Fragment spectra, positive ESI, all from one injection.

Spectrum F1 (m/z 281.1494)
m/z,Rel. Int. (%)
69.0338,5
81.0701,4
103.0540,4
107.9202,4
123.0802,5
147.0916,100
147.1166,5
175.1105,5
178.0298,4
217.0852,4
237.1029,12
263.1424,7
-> Tentative formulas, best first: C14H21N2O4+ (score 0.93, explains 59%). The first would be C14H20N2O4 as [M+H]+. Assuming C14H21N2O4+: peaks explained: 217.0852 C13H13O3+, 147.0916 C9H11N2+, 123.0802 C8H11O+, 81.0701 C6H9+, 69.0338 C4H5O+. tR 1.4 min.

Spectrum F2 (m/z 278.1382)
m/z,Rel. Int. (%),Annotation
54.0124,2,
70.9123,2,
85.0285,2,C4H5O2+
134.0593,4,C8H8NO+
136.1121,2,C9H14N+
142.0867,6,C7H12NO2+
146.0602,5,C9H8NO+
150.0923,4,
160.0753,3,C10H10NO+
176.0714,4,C10H10NO2+
187.1112,2,C13H15O+
194.0806,3,C10H12NO3+
214.1223,8,C14H16NO+
218.1173,2,C13H16NO2+
232.0967,6,C13H14NO3+
232.1322,10,
242.1187,3,
254.1983,2,
260.0191,2,
260.0549,3,
260.1281,20,C15H18NO3+
260.1640,3,
278.1388,100,precursor
-> Ion C15H20NO4+, likely [M+H]+ of C15H19NO4; structure open. tR 1.4 min.

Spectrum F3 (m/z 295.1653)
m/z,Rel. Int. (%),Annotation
84.0445,22,C4H6NO+
86.0965,29,C5H12N+
103.0542,3,
120.0808,100,C8H10N+
130.0498,8,C5H8NO3+
131.0494,4,C9H7O+
136.0756,14,C8H10NO+
149.0597,3,
166.0862,57,C9H12NO2+
182.0809,3,
186.0916,9,C12H12NO+
232.0969,6,C13H14NO3+
235.1431,2,
250.1445,4,
278.1022,6,
295.1643,26,precursor
-> Ion C15H23N2O4+, likely [M+H]+ of C15H22N2O4; structure open. tR 1.4 min.
Possible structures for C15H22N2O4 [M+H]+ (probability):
  H-Leu-Tyr-OH, CC(C)CC(N)C(=O)NC(Cc1ccc(O)cc1)C(=O)O: 19%
  Ile-Tyr, CCC(C)C(N)C(=O)NC(Cc1ccc(O)cc1)C(=O)O: 6%
  other: 75%

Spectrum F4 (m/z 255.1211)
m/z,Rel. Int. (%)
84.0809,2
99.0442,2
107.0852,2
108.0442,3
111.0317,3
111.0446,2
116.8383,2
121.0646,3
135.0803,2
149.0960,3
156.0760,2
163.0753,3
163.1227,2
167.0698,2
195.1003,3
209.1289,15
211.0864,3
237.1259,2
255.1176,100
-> Precursor loses C2H4O2 to 195.1003. Small ions: 163.1227 C10H15N2+, 149.0960 C10H13O+, 135.0803 C9H11O+, 121.0646 C8H9O+, 108.0442 C6H6NO+, 107.0852 C8H11+, 99.0442 C5H7O2+, 84.0809 C5H10N+. tR 1.5 min.

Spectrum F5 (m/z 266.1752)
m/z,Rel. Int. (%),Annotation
65.0619,3,
66.9268,4,
69.0338,8,C4H5O+
70.0655,12,C4H8N+
72.0811,8,C4H10N+
120.0808,83,C8H10N+
121.0841,100,
123.0803,7,C8H11O+
126.0914,6,C7H12NO+
145.1008,6,
146.0958,5,C10H12N+
150.0927,4,
152.1072,12,C9H14NO+
166.0852,4,
176.1055,4,
190.1223,5,C12H16NO+
192.1016,6,C11H14NO2+
202.1212,5,
204.1381,13,C13H18NO+
206.1186,5,
220.1335,9,C13H18NO2+
230.1180,7,
230.1538,10,C15H20NO+
238.0700,5,
248.0552,6,
248.1285,30,
248.1642,98,C15H22NO2+
266.1749,87,precursor
-> Ion C15H24NO3+, likely [M+H]+ of C15H23NO3; structure open. tR 1.5 min.

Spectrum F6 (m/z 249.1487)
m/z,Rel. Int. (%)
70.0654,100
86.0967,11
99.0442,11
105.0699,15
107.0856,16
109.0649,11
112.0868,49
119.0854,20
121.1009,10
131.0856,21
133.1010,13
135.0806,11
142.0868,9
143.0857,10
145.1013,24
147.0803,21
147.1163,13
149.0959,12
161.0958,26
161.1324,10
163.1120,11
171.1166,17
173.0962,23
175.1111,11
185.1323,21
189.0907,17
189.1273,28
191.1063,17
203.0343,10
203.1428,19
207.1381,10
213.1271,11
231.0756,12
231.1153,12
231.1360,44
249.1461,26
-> Precursor loses 2 H2O to 213.1271, CH2O2 to 203.1428, C2H4O2 to 189.1273, CH2O2 + H2O to 185.1323. Small ions: 171.1166 C13H15+, 163.1120 C11H15O+, 149.0959 C10H13O+, 143.0857 C11H11+, 135.0806 C9H11O+, 131.0856 C10H11+, 119.0854 C9H11+, 112.0868 C5H10N3+, 109.0649 C7H9O+, 107.0856 C8H11+, 105.0699 C8H9+, 99.0442 C5H7O2+, 86.0967 C5H12N+, 70.0654 C4H8N+. tR 1.5 min.

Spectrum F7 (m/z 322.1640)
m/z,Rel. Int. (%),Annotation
70.0652,4,
72.0809,3,
93.0563,2,
100.0754,3,
120.0804,5,C8H10N+
126.0911,4,C7H12NO+
162.9285,3,
262.1436,98,C15H20NO3+
304.0812,3,
318.7965,3,
322.1643,100,precursor
-> Ion formula probably C17H24NO5+. tR 1.5 min.

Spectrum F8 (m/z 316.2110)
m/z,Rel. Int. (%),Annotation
57.0704,3,
70.0655,8,C4H8N+
84.0806,8,C5H10N+
85.0650,10,C5H9O+
86.0965,60,C5H12N+
98.0602,3,
99.0438,7,C5H7O2+
102.0914,7,C5H12NO+
105.0260,3,
115.0388,5,C5H7O3+
123.1169,5,
149.0963,6,C10H13O+
159.0654,22,C7H11O4+
164.0706,13,C9H10NO2+
176.0919,24,C7H14NO4+
190.9903,3,
199.1803,22,
203.1387,5,
216.1231,98,C10H18NO4+
227.1756,9,
260.1506,6,
316.2122,100,precursor
-> Tentatively COC(=O)CCC(=O)OCCN1C(C)(C)CC(O)CC1(C)C (C16H29NO5, [M+H]+). tR 1.5 min.
Possible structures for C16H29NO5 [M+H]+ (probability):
  COC(=O)CCC(=O)OCCN1C(C)(C)CC(O)CC1(C)C: 55%
  C=C(CC(=O)OC)OOCCN1C(C)(C)CC(O)CC1(C)C: 4%
  other: 41%

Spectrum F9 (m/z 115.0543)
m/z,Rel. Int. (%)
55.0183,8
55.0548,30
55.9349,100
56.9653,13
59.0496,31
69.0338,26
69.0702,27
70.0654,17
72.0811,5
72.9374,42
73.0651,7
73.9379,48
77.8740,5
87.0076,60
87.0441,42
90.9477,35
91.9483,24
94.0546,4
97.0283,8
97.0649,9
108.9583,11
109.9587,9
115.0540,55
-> Likely inorganic or metal-containing ion. A better scan would help confirm this. tR 1.6 min.

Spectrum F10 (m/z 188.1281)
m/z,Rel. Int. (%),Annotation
55.0548,9,C4H7+
70.0653,2,
71.0858,14,C5H11+
74.0239,79,C2H4NO2+
97.1012,14,C7H13+
99.0804,26,C6H11O+
115.1117,32,C7H15O+
118.0648,3,
128.1068,5,C7H14NO+
142.0651,7,
142.1227,25,C8H16NO+
146.0601,10,
160.0757,100,
170.0277,3,
170.0599,31,
171.0547,5,
-> Ion formula C9H18NO3+; adduct and structure open. tR 1.6 min.

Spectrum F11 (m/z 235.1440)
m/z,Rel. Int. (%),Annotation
71.0493,3,C4H7O+
93.0702,3,C7H9+
95.0858,4,C7H11+
105.0701,5,C8H9+
107.0857,4,C8H11+
109.0648,3,C7H9O+
119.0857,4,C9H11+
121.1012,5,
131.0858,3,C10H11+
133.1014,7,
145.1014,3,
147.0807,3,C10H11O+
147.0917,3,C9H11N2+
147.1169,5,
149.0959,2,C10H13O+
157.1012,3,C12H13+
159.1170,5,
161.0965,7,C11H13O+
161.1324,3,
165.0911,3,C10H13O2+
171.1175,3,
173.1326,2,
175.0756,5,C11H11O2+
175.1118,6,C12H15O+
175.1234,7,C11H15N2+
175.1483,3,
189.0913,7,C12H13O2+
189.1277,5,
189.1643,4,
199.1471,3,
203.1183,8,C12H15N2O+
217.0861,3,
217.1232,4,
217.1589,7,
218.0815,4,
235.1449,100,precursor
-> Ion formula probably C13H19N2O2+. A better scan would help confirm this. tR 1.7 min.

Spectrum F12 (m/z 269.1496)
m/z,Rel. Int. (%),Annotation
97.0649,3,C6H9O+
107.0856,4,C8H11+
109.0650,3,C7H9O+
110.0714,7,
126.0911,11,C7H12NO+
145.1016,3,
156.0765,10,
159.0538,2,
161.0961,3,C11H13O+
163.0748,2,C10H11O2+
184.0967,12,C9H14NO3+
200.1136,3,
205.0858,4,C12H13O3+
209.1291,13,C11H17N2O2+
223.1440,9,C12H19N2O2+
269.1501,100,precursor
-> Ion C13H21N2O4+, likely [M+H]+ of C13H20N2O4; structure open. tR 1.7 min.

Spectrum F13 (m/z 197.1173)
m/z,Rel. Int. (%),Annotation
55.0181,16,C3H3O+
57.0337,14,C3H5O+
69.0336,17,C4H5O+
69.0699,33,C5H9+
81.0700,47,C6H9+
83.0491,25,C5H7O+
91.0540,17,C7H7+
93.0697,23,C7H9+
95.0488,42,C6H7O+
95.0854,62,C7H11+
99.0436,16,C5H7O2+
100.0754,14,
105.0698,52,C8H9+
107.0850,43,C8H11+
109.0647,86,C7H9O+
109.1007,42,C8H13+
119.0851,23,C9H11+
123.0433,18,C7H7O2+
123.0803,75,C8H11O+
123.1161,19,
133.0642,29,C9H9O+
133.1005,33,
135.0802,15,C9H11O+
135.1159,15,
137.0597,50,C8H9O2+
137.0965,82,C9H13O+
141.0547,19,C7H9O3+
151.0754,100,C9H11O2+
151.1117,78,C10H15O+
161.0959,14,C11H13O+
169.1004,22,
179.0696,38,
179.1052,43,
179.1187,19,
182.1079,19,
197.1158,40,precursor
-> Ion C11H17O3+, likely [M+H]+ of C11H16O3; structure open. tR 1.8 min.

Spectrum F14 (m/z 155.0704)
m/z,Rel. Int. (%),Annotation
55.0547,11,C4H7+
56.9652,7,
57.0339,4,
67.0544,12,C5H7+
71.0495,7,C4H7O+
72.9373,41,
79.0542,6,C6H7+
81.0700,53,C6H9+
83.0491,4,
83.0857,13,C6H11+
84.0809,5,
85.0285,4,C4H5O2+
85.0648,36,C5H9O+
90.9477,26,
91.0544,6,C7H7+
93.0699,10,C7H9+
95.0490,23,C6H7O+
95.0858,7,
97.0652,6,C6H9O+
98.9841,7,
99.0440,8,C5H7O2+
108.9584,4,
109.0648,100,C7H9O+
109.1014,15,
111.0441,8,C6H7O2+
113.0598,9,C6H9O2+
113.9637,72,
119.0860,4,
127.0394,3,
127.0758,16,C7H11O2+
131.9743,35,
137.0238,5,
137.0340,3,
137.0594,15,C8H9O2+
137.0961,18,
155.0705,59,precursor
-> Ion C8H11O3+, likely [M+H]+ of C8H10O3; structure open. tR 1.8 min.

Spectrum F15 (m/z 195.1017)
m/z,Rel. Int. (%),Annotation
58.0656,12,
79.0546,10,C6H7+
81.0702,6,C6H9+
83.0493,5,C5H7O+
91.0540,8,C7H7+
93.0699,24,C7H9+
95.0492,8,C6H7O+
95.0856,8,C7H11+
99.0441,6,C5H7O2+
105.0699,8,C8H9+
107.0491,8,C7H7O+
107.0854,41,C8H11+
109.0647,11,C7H9O+
110.0714,6,
111.0441,5,C6H7O2+
121.0647,17,C8H9O+
121.1012,40,
123.0800,5,C8H11O+
125.0595,5,C7H9O2+
125.0956,7,C8H13O+
131.0851,14,C10H11+
135.0440,17,C8H7O2+
135.0804,51,C9H11O+
135.1166,7,
136.0473,31,
138.0661,61,
149.0597,13,C9H9O2+
149.0960,100,C10H13O+
151.0865,4,
153.0546,7,C8H9O3+
153.0909,9,C9H13O2+
167.1064,10,C10H15O2+
168.0654,5,
177.0541,13,
177.0906,27,C11H13O2+
195.1020,47,precursor
-> Ion C11H15O3+, likely [M+H]+ of C11H14O3; structure open. tR 1.8 min.

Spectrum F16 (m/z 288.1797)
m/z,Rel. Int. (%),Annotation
70.0654,10,C4H8N+
71.0860,5,C5H11+
72.0811,6,C4H10N+
75.0555,5,
86.0964,24,C5H12N+
88.0393,49,C3H6NO2+
96.0443,20,C5H6NO+
114.0549,16,C5H8NO2+
130.0497,11,C5H8NO3+
138.0547,6,C7H8NO2+
143.1178,29,
156.0655,59,C7H10NO3+
171.1128,5,
172.0974,6,C8H14NO3+
174.0762,100,C7H12NO4+
175.1189,19,
179.7862,4,
192.1381,5,C12H18NO+
241.2861,5,
252.1608,6,
270.1704,6,C14H24NO4+
288.1834,24,precursor
-> Ion formula probably C14H26NO5+. A better scan would help confirm this. tR 1.9 min.

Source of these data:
Source given for the study: environmental samples
MS platform: Q Exactive
This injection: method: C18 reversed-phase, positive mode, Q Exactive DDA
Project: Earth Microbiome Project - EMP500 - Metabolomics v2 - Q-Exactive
